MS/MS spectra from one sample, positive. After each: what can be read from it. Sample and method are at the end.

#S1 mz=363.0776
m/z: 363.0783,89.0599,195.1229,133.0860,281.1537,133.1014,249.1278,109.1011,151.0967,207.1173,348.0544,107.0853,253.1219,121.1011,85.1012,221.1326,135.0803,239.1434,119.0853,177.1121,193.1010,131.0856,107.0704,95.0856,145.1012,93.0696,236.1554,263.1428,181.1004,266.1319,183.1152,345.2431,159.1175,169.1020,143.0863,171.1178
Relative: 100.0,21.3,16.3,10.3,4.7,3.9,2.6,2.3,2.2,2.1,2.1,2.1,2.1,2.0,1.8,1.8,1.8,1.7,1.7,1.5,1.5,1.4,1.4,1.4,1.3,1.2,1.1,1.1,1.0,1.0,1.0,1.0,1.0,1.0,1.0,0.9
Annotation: Ranked ion formulas (unconfirmed): C10H19O14+ (score 0.31, explains 71%). By mass alone: 151.0967 C6H15O4+, 145.1012 C11H13+, 135.0803 C9H11O+, 133.1014 C10H13+, 133.0860 C6H13O3+, 131.0856 C10H11+, 121.1011 C9H13+, 119.0853 C9H11+, 109.1011 C8H13+, 107.0853 C8H11+, 107.0704 C4H11O3+, 95.0856 C7H11+, 93.0696 C7H9+, 89.0599 C4H9O2+, 85.1012 C6H13+. Elutes at 644 s.

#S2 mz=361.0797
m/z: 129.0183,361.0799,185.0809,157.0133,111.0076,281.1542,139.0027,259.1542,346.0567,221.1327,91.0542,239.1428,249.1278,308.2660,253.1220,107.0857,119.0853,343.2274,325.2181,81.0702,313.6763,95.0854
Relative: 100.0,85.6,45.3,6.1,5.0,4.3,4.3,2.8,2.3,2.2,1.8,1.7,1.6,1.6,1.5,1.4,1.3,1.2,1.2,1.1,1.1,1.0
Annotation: By mass alone: 157.0133 C6H5O5+, 129.0183 C5H5O4+, 111.0076 C5H3O3+. Elutes at 643 s.

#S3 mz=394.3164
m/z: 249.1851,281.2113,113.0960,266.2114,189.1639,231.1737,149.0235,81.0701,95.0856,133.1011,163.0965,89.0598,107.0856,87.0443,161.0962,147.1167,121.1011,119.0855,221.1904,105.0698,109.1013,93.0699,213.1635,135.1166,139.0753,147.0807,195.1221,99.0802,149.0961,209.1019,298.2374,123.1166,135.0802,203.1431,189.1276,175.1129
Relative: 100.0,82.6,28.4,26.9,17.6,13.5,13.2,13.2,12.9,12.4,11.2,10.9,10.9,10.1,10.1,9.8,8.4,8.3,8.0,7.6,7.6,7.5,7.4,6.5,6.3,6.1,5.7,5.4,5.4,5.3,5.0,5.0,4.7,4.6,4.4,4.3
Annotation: Ion C20H44NO6+, likely [M+NH4]+ of C20H40O6; structure open. A better scan would help confirm this. Confidence 0.91. Elutes at 639 s.
Annotated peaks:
m/z 81.0701 C6H9+
m/z 87.0443 C4H7O2+
m/z 89.0598 C4H9O2+
m/z 93.0699 C7H9+
m/z 95.0856 C7H11+
m/z 99.0802 C6H11O+
m/z 105.0698 C8H9+
m/z 107.0856 C8H11+
m/z 109.1013 C8H13+
m/z 113.0960 C7H13O+
m/z 119.0855 C9H11+
m/z 121.1011 C9H13+
m/z 123.1166 C9H15+
m/z 133.1011 C10H13+
m/z 135.0802 C9H11O+
m/z 135.1166 C10H15+
m/z 139.0753 C8H11O2+
m/z 147.0807 C10H11O+
m/z 147.1167 C11H15+
m/z 149.0961 C10H13O+
m/z 161.0962 C11H13O+
m/z 163.0965 C7H15O4+
m/z 189.1276 C13H17O+
m/z 189.1639 C14H21+
m/z 195.1221 C8H19O5+
m/z 203.1431 C14H19O+
m/z 209.1019 C8H17O6+
m/z 213.1635 C16H21+
m/z 281.2113 C17H29O3+
m/z 298.2374 C17H32NO3+ (loss of C3H12O3)

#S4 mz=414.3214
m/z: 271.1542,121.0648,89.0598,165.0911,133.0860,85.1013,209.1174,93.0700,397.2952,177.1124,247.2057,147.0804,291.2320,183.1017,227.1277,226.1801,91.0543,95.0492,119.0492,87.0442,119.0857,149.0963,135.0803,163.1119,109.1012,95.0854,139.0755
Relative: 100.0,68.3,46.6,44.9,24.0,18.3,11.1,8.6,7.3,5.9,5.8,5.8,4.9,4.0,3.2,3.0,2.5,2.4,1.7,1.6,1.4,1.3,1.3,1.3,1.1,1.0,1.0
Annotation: Ion C23H44NO5+, likely [M+NH4]+ of C23H40O5; structure open. Confidence 1.00. Elutes at 637 s.
Annotated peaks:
m/z 85.1013 C6H13+
m/z 93.0700 C7H9+
m/z 121.0648 C8H9O+
m/z 147.0804 C10H11O+
m/z 165.0911 C10H13O2+
m/z 183.1017 C10H15O3+
m/z 209.1174 C12H17O3+
m/z 271.1542 C14H23O5+
m/z 397.2952 C23H41O5+ (loss of NH3)
Chance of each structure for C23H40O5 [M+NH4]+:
CCCCCCC(C)(C)c1ccc(OCCOCCOCCOCCO)cc1: 30%
not listed: 70%

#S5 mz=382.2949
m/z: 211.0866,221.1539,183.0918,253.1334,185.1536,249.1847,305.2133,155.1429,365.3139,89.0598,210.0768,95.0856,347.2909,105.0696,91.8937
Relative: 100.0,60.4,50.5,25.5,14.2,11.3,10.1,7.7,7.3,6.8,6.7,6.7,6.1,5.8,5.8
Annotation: Tentative composition C22H40NO4+. A better scan would help confirm this. Some main peaks are unassigned, so the spectrum may be mixed. Elutes at 649 s.

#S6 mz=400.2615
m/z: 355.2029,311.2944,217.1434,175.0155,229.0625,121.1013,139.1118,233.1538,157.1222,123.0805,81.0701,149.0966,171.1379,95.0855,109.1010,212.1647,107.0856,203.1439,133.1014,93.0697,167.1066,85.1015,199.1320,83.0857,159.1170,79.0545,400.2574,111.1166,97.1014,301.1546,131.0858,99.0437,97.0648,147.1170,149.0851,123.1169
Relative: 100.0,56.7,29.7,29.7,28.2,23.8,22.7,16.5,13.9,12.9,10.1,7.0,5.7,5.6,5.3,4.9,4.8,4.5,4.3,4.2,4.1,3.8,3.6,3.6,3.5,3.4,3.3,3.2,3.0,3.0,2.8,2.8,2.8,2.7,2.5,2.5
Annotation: Ranked ion formulas (unconfirmed): C21H39NO4P+ (score 0.81, explains 100%). Under C21H39NO4P+: fragment formulas: 355.2029 C19H32O4P+, 229.0625 C10H14O4P+, 203.1439 C14H19O+, 175.0155 C6H8O4P+, 149.0966 C10H13O+, 139.1118 C9H15O+, 133.1014 C10H13+, 123.0805 C8H11O+, 121.1013 C9H13+, 109.1010 C8H13+, 107.0856 C8H11+, 95.0855 C7H11+, 93.0697 C7H9+, 81.0701 C6H9+. Mass differences fit C2H7N to 355.2029. Elutes at 641 s.

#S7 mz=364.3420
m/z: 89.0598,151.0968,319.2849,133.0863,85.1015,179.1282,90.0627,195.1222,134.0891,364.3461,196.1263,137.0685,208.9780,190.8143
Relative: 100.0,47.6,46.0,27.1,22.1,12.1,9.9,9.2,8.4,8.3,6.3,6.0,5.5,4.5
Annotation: [M+NH4]+ of C20H42O4; a weak lead is 2-[2-(2-tetradecoxyethoxy)ethoxy]ethanol, CCCCCCCCCCCCCCOCCOCCOCCO or something close to it. Likely class: Organooxygen compounds. Confidence 0.51. Elutes at 648 s.
Annotated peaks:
m/z 85.1015 C6H13+
m/z 151.0968 C6H15O4+
m/z 179.1282 C8H19O4+
m/z 319.2849 C18H39O4+ (loss of C2H7N)
m/z 364.3461 C20H46NO4+ precursor
Chance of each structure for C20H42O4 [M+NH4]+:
2-[2-(2-tetradecoxyethoxy)ethoxy]ethanol, CCCCCCCCCCCCCCOCCOCCOCCO: 51%
not listed: 49%

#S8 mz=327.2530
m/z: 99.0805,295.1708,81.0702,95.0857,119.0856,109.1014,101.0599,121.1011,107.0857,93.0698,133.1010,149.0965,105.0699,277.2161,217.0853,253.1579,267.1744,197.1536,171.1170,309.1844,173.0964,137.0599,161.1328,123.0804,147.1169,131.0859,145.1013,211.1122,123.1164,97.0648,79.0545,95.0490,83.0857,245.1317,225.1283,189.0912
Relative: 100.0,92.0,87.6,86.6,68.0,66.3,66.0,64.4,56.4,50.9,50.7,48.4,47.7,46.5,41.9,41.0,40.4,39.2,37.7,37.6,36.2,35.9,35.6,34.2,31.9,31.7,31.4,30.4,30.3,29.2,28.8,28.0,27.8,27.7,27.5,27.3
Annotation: Ion C19H35O4+, likely [M+H]+ of C19H34O4; structure open. Confidence 0.70. Elutes at 636 s.
Annotated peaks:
m/z 79.0545 C6H7+
m/z 81.0702 C6H9+
m/z 83.0857 C6H11+
m/z 93.0698 C7H9+
m/z 95.0490 C6H7O+
m/z 95.0857 C7H11+
m/z 97.0648 C6H9O+
m/z 99.0805 C6H11O+
m/z 101.0599 C5H9O2+
m/z 105.0699 C8H9+
m/z 107.0857 C8H11+
m/z 109.1014 C8H13+
m/z 119.0856 C9H11+
m/z 121.1011 C9H13+
m/z 123.0804 C8H11O+
m/z 123.1164 C9H15+
m/z 131.0859 C10H11+
m/z 133.1010 C10H13+
m/z 137.0599 C8H9O2+
m/z 145.1013 C11H13+
m/z 147.1169 C11H15+
m/z 149.0965 C10H13O+
m/z 161.1328 C12H17+
m/z 171.1170 C13H15+
m/z 173.0964 C12H13O+
m/z 197.1536 C12H21O2+
m/z 277.2161 C18H29O2+ (loss of CH6O2)

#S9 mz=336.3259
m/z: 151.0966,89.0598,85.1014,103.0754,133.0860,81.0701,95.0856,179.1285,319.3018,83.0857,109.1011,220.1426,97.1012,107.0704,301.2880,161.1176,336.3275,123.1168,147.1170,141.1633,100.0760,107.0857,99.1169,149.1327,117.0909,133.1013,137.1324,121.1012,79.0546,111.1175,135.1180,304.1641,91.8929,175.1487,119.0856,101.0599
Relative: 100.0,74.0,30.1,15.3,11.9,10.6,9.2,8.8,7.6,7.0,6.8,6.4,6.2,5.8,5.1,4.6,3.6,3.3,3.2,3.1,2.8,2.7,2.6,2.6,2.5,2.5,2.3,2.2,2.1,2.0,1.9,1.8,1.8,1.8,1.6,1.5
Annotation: Tentative composition C22H42NO+. The call may need more than this one scan. Some main peaks are unassigned, so the spectrum may be mixed. Elutes at 645 s.

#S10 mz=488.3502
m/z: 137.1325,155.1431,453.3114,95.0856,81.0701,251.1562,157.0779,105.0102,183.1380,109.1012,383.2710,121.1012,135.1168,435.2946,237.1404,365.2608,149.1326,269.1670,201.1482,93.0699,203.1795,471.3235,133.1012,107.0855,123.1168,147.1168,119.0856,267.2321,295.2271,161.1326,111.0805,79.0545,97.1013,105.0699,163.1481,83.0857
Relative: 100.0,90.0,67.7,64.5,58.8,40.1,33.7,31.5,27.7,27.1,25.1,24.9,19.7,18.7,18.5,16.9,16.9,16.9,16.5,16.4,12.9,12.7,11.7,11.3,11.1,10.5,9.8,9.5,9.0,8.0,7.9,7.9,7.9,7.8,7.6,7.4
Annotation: Mass differences fit NH3 to 471.3235. By mass alone: 163.1481 C12H19+, 161.1326 C12H17+, 155.1431 C10H19O+, 149.1326 C11H17+, 147.1168 C11H15+, 137.1325 C10H17+, 135.1168 C10H15+, 133.1012 C10H13+, 123.1168 C9H15+, 121.1012 C9H13+, 119.0856 C9H11+, 111.0805 C7H11O+, 109.1012 C8H13+, 107.0855 C8H11+, 105.0699 C8H9+, 97.1013 C7H13+, 95.0856 C7H11+, 93.0699 C7H9+, 83.0857 C6H11+, 81.0701 C6H9+, 79.0545 C6H7+. Elutes at 642 s.

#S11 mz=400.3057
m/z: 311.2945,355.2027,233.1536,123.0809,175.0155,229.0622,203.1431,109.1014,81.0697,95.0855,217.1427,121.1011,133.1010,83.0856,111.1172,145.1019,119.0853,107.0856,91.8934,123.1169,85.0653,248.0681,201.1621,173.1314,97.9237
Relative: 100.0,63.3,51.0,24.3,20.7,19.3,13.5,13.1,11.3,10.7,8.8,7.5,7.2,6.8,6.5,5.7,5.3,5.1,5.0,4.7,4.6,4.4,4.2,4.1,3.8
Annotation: Tentative composition C22H42NO5+. Confidence 0.85. Elutes at 642 s.
Annotated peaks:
m/z 81.0697 C6H9+
m/z 83.0856 C6H11+
m/z 85.0653 C5H9O+
m/z 95.0855 C7H11+
m/z 107.0856 C8H11+
m/z 109.1014 C8H13+
m/z 111.1172 C8H15+
m/z 119.0853 C9H11+
m/z 121.1011 C9H13+
m/z 123.0809 C8H11O+
m/z 123.1169 C9H15+
m/z 133.1010 C10H13+
m/z 145.1019 C11H13+
m/z 203.1431 C14H19O+
m/z 217.1427 C11H21O4+
m/z 311.2945 C20H39O2+ (loss of C2H3NO3)

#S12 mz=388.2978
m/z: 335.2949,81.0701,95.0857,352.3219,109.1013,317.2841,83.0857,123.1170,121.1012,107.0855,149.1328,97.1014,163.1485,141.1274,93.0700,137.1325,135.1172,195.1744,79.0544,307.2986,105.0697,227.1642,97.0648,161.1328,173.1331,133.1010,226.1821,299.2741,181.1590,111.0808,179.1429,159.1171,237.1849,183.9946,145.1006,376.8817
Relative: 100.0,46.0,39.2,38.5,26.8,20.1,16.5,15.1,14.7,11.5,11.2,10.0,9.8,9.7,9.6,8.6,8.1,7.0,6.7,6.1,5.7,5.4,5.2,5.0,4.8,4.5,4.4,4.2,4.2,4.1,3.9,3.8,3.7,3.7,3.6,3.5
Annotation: Ranked ion formulas (unconfirmed): C21H43NO3P+ (score 0.10, explains 90%). Mass differences fit HCl to 352.3219. By mass alone: 163.1485 C12H19+, 161.1328 C12H17+, 149.1328 C11H17+, 141.1274 C9H17O+, 137.1325 C10H17+, 135.1172 C10H15+, 123.1170 C9H15+, 121.1012 C9H13+, 109.1013 C8H13+, 107.0855 C8H11+, 105.0697 C8H9+, 97.1014 C7H13+, 97.0648 C6H9O+, 95.0857 C7H11+, 93.0700 C7H9+, 83.0857 C6H11+, 81.0701 C6H9+, 79.0544 C6H7+. Elutes at 656 s.

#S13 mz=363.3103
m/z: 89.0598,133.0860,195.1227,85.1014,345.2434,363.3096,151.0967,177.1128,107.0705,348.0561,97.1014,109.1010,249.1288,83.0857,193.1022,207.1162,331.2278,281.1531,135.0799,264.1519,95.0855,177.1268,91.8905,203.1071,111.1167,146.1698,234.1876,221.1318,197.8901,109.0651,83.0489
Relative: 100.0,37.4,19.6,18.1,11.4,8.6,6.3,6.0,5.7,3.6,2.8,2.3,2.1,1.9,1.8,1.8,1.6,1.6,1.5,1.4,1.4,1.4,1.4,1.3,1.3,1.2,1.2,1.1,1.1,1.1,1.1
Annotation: [M+H]+ of C20H42O5; a weak lead is 3,6,9,12-Tetraoxatetracosan-1-ol, CCCCCCCCCCCCOCCOCCOCCOCCO or something close to it. Likely class: Organooxygen compounds. Confidence 0.57. Elutes at 647 s.
Annotated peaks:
m/z 85.1014 C6H13+
m/z 107.0705 C4H11O3+
m/z 151.0967 C6H15O4+
m/z 195.1227 C8H19O5+
m/z 363.3096 C20H43O5+ precursor
Chance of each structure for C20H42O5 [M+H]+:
3,6,9,12-Tetraoxatetracosan-1-ol, CCCCCCCCCCCCOCCOCCOCCOCCO: 30%
2-[2-[2-[2-(3-methylundecoxy)ethoxy]ethoxy]ethoxy]ethanol, CCCCCCCCC(C)CCOCCOCCOCCOCCO: 3%
not listed: 67%

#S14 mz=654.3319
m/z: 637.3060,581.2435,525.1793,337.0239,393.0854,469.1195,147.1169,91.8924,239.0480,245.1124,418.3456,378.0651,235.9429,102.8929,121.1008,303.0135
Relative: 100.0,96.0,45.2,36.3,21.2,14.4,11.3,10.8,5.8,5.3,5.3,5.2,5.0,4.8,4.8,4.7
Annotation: [M+NH4]+ of C33H50O8P2; best candidate, uncertain: CC(C)(C)c1ccc(OP2(=O)OCC3(CO2)COP(=O)(Oc2ccc(C(C)(C)C)cc2C(C)(C)C)OC3)c(C(C)(C)C)c1. Likely class: Organic phosphoric acids and derivatives. Confidence 0.65. Elutes at 655 s.
Annotated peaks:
m/z 121.1008 C9H13+
m/z 147.1169 C11H15+
m/z 337.0239 C11H15O8P2+
m/z 418.3456 C23H49NO3P+
m/z 525.1793 C25H35O8P2+
m/z 581.2435 C29H43O8P2+ (loss of C4H11N)
m/z 637.3060 C33H51O8P2+ (loss of NH3)
Chance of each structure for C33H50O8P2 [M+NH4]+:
CC(C)(C)c1ccc(OP2(=O)OCC3(CO2)COP(=O)(Oc2ccc(C(C)(C)C)cc2C(C)(C)C)OC3)c(C(C)(C)C)c1: 65%
not listed: 35%

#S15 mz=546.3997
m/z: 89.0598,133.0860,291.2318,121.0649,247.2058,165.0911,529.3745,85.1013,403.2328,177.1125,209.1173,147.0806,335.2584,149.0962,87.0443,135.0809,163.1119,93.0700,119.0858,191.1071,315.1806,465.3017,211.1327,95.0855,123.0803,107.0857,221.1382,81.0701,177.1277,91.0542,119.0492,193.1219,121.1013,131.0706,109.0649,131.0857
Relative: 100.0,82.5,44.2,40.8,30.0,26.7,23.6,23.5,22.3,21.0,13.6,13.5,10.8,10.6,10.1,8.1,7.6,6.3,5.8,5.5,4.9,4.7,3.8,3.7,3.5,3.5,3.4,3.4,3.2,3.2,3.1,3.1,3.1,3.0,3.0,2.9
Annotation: [M+NH4]+ of C29H52O8; a weak lead is CCCCCCCCCc1ccc(OCCOCCOCCOCCOCCOCCOCCO)cc1 or something close to it. Likely class: Benzene and substituted derivatives. Confidence 0.52. Elutes at 636 s.
Annotated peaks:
m/z 85.1013 C6H13+
m/z 87.0443 C4H7O2+
m/z 93.0700 C7H9+
m/z 119.0858 C9H11+
m/z 121.0649 C8H9O+
m/z 135.0809 C9H11O+
m/z 147.0806 C10H11O+
m/z 149.0962 C10H13O+
m/z 163.1119 C11H15O+
m/z 165.0911 C10H13O2+
m/z 191.1071 C12H15O2+
m/z 209.1173 C12H17O3+
m/z 247.2058 C17H27O+
m/z 291.2318 C19H31O2+
m/z 315.1806 C16H27O6+
m/z 403.2328 C20H35O8+
m/z 529.3745 C29H53O8+ (loss of NH3)
Chance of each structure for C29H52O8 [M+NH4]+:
CCCCCCCCCc1ccc(OCCOCCOCCOCCOCCOCCOCCO)cc1: 22%
CCCCCCC(C)(C)c1ccc(OCCOCCOCCOCCOCCOCCOCCO)cc1: 18%
not listed: 60%

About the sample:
Source given for the study: Ocean Environmental Samples
Mass spectrometer: Q Exactive
Study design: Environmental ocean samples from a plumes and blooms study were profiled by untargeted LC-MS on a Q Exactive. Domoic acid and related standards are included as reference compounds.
Sample: method: Q Exactive LC-MS
Dataset: 220420 PlumesBlooms EnvMetabOrbi
